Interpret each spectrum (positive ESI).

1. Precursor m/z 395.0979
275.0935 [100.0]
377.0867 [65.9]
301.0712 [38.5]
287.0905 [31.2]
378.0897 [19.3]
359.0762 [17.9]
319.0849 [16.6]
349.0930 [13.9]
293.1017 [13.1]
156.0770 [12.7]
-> Losses from the precursor: CH2O2 to 349.0930. Low-mass fragments fit 156.0770 C6H10N3O2+. Candidate ion formulas, none certain: C11H19N6O8S+ 0.29. Retention time: 2.5 min.

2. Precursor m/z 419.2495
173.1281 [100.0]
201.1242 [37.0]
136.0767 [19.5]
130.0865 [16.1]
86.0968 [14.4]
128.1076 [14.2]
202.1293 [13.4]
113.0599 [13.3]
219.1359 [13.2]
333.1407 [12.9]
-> Low-mass fragments fit 136.0767 C8H10NO+, 130.0865 C6H12NO2+, 128.1076 C7H14NO+, 113.0599 C6H9O2+, 86.0968 C5H12N+. Often a marker: 136.0767 (tyrosine immonium); isomers are possible. Retention time: 2.6 min.

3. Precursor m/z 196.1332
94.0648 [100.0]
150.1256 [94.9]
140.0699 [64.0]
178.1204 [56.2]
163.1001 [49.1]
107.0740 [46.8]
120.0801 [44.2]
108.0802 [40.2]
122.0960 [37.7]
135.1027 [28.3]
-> Ion formula C11H18NO2+; adduct and structure open. A better scan would help confirm this. Estimated probability 0.98. Retention time: 2.7 min.
Fragment ions: 94.0648 = C6H8N+ | 107.0740 = C7H9N+• | 108.0802 = C7H10N+ | 120.0801 = C8H10N+ | 122.0960 = C8H12N+ | 140.0699 = C7H10NO2+ | 163.1001 = C10H13NO+•

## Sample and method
Organism or sample type: Mus musculus
MS platform: impact
Study design: Mouse caecum tissue extracts were profiled by untargeted LC-MS/MS to study metabolites linked to intestinal FXR agonism and colon cancer. Runs include healthy caecum samples, colorectal cancer samples, solvent blanks, wash runs and standard mixes.
Method: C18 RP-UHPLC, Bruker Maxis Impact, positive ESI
Material: caecum tissue
Extract: methanol-water (1:1)
Health: healthy
Project: SEED Grants - Intestinal FXR agonism protects against colon cancer via secondary metabolites communication
